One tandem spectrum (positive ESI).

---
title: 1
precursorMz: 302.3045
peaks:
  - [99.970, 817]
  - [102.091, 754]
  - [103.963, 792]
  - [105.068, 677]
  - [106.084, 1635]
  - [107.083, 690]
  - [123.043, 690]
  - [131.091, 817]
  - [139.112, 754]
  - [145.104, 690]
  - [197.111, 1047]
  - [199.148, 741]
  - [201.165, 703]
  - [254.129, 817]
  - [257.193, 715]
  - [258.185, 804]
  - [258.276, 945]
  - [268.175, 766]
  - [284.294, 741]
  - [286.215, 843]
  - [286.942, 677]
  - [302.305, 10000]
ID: Tentative composition C18H40NO2+. tR 18.2 min.

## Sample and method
Acquired on: maXis
Study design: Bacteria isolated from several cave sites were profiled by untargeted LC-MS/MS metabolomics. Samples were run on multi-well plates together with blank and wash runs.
Run type: blank
Title: Cave Bacteria Metabolic Profiling
Repository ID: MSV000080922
